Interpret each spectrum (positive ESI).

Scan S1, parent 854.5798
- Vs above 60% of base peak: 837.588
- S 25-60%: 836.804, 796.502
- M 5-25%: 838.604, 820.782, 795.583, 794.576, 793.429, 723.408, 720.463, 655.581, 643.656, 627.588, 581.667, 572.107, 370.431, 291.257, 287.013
Ion formula probably C43H85NO13P+. This scan alone may not settle the call. Some main peaks are unassigned, so the spectrum may be mixed. Observed at 17.0 min.

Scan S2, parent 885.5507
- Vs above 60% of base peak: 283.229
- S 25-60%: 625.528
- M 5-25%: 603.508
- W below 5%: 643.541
Ion formula probably C45H83NaO13P+. This scan alone may not settle the call. Observed at 17.1 min.

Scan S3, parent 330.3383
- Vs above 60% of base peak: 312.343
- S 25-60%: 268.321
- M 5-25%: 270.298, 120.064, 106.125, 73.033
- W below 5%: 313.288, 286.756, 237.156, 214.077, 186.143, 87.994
Ion formula probably C20H44NO2+. Some main peaks are unassigned, so the spectrum may be mixed. Observed at 17.1 min.

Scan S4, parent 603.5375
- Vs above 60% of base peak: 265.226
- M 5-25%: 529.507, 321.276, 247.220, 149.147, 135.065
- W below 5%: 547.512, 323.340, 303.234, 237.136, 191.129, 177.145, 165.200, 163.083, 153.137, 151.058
Composition C39H71O4+; not identified further. This scan alone may not settle the call. Some main peaks are unassigned, so the spectrum may be mixed. Observed at 17.1 min.

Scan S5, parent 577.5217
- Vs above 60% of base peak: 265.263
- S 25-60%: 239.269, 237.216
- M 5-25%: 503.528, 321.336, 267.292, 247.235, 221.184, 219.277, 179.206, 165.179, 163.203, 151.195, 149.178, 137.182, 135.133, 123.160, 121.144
Composition C37H69O4+; not identified further. This scan alone may not settle the call. Some main peaks are unassigned, so the spectrum may be mixed. Observed at 17.1 min.

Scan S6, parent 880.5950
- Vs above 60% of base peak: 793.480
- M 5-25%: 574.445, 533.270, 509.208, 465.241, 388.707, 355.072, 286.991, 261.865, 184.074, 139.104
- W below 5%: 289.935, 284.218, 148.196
Ion formula probably C45H87NO13P+. This scan alone may not settle the call. Observed at 17.1 min.

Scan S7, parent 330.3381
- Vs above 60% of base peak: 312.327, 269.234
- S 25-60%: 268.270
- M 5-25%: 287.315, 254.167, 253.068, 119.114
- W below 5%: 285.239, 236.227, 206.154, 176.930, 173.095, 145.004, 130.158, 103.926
Composition C20H44NO2+; not identified further. Some main peaks are unassigned, so the spectrum may be mixed. Observed at 17.2 min.

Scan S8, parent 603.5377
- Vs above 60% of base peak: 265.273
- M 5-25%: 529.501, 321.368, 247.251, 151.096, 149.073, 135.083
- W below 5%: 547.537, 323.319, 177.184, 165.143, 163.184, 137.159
Ion formula probably C39H71O4+. This scan alone may not settle the call. Some main peaks are unassigned, so the spectrum may be mixed. Observed at 17.2 min.

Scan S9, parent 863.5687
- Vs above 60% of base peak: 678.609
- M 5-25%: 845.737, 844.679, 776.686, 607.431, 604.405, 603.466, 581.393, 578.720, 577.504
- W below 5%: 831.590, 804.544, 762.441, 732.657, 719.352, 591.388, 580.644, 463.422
Ion formula probably C45H84O13P+. Another ion of the same compound would help confirm this. Observed at 17.2 min.

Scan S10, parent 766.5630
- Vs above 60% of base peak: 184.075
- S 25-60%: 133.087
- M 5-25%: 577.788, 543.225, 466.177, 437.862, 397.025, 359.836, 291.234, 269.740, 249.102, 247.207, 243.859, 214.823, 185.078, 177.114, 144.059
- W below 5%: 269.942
Ion formula probably C40H81NO10P+. This scan alone may not settle the call. Observed at 17.2 min.

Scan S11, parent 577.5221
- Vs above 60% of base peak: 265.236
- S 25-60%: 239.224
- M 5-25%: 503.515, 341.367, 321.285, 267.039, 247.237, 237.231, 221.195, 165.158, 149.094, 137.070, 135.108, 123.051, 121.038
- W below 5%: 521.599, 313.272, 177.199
Ion formula probably C37H69O4+. This scan alone may not settle the call. Some main peaks are unassigned, so the spectrum may be mixed. Observed at 17.3 min.

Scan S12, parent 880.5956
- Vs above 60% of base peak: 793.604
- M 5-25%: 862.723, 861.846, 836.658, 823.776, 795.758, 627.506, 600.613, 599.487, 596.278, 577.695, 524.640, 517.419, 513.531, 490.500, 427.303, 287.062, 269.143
Ion formula probably C45H87NO13P+. This scan alone may not settle the call. Observed at 17.3 min.

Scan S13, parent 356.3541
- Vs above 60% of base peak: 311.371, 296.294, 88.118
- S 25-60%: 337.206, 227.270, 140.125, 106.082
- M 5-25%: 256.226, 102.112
Ion formula probably C22H46NO2+. Observed at 17.3 min.

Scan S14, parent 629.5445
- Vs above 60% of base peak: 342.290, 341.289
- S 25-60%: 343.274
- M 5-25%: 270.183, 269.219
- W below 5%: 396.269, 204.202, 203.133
Ion formula probably C41H71O4+. What was isolated is the M+2 isotope of that ion. Observed at 17.3 min.

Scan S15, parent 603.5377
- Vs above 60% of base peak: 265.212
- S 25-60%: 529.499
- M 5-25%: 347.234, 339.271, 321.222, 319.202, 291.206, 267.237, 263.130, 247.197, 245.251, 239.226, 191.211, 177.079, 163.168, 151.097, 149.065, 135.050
Ion formula probably C39H71O4+. This scan alone may not settle the call. Some main peaks are unassigned, so the spectrum may be mixed. Observed at 17.4 min.

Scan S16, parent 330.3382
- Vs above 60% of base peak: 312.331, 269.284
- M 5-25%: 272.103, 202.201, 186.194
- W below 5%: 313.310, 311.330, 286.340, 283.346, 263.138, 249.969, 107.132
Ion formula probably C20H44NO2+. This scan alone may not settle the call. Observed at 17.4 min.

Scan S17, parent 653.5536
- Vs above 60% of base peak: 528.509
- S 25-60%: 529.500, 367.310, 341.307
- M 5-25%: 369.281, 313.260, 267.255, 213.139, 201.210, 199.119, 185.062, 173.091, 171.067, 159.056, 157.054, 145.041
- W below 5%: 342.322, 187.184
Composition C43H73O4+; not identified further. This scan alone may not settle the call. Observed at 17.4 min.

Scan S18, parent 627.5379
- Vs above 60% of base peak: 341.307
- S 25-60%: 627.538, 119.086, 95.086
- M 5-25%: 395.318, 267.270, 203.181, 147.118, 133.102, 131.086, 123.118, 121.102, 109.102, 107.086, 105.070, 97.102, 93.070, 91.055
Ion formula probably C41H71O4+. Observed at 17.4 min.

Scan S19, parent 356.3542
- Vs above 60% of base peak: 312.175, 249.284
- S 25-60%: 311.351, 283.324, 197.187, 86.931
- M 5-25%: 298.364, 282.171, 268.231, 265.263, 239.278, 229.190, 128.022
Composition C22H46NO2+; not identified further. Some main peaks are unassigned, so the spectrum may be mixed. Observed at 17.5 min.

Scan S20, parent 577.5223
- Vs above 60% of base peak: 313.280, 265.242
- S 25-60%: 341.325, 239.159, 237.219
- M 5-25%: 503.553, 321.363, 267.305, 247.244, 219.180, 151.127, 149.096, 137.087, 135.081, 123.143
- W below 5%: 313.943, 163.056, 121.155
Ion formula probably C37H69O4+. Some main peaks are unassigned, so the spectrum may be mixed. Observed at 17.5 min.

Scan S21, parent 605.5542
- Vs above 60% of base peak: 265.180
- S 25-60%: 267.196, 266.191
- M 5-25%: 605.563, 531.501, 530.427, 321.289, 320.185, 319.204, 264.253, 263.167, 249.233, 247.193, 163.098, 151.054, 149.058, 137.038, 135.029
Composition C39H73O4+; not identified further. This scan alone may not settle the call. Observed at 17.5 min.

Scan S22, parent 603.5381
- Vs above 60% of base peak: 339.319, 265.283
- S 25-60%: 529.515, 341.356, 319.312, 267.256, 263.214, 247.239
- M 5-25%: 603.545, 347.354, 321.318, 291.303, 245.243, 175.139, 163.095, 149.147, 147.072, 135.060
Composition C39H71O4+; not identified further. This scan alone may not settle the call. Some main peaks are unassigned, so the spectrum may be mixed. Observed at 17.5 min.

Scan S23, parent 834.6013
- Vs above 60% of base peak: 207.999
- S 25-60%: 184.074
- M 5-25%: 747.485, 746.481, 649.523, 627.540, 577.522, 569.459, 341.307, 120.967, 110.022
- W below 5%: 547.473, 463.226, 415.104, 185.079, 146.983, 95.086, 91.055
Ion formula probably C48H85NO8P+. Observed at 17.6 min.

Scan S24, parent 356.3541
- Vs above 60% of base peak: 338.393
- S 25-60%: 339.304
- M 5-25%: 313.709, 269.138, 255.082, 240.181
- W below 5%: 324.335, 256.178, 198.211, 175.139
Composition C22H46NO2+; not identified further. Some main peaks are unassigned, so the spectrum may be mixed. Observed at 17.6 min.

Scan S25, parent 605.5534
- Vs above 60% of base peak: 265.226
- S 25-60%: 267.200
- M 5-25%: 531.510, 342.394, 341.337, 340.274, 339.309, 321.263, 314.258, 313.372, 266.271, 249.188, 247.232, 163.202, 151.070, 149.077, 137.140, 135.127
Composition C39H73O4+; not identified further. This scan alone may not settle the call. Some main peaks are unassigned, so the spectrum may be mixed. Observed at 17.7 min.

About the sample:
Source: Homo sapiens
Mass spectrometer: LTQ Orbitrap Velos
Preparation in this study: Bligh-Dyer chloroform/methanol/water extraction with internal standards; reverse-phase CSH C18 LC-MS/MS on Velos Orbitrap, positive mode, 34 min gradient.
Time: 48 h
Treatment: viral protein M plasmid
Strain: HEK293T
Material: cells
Title: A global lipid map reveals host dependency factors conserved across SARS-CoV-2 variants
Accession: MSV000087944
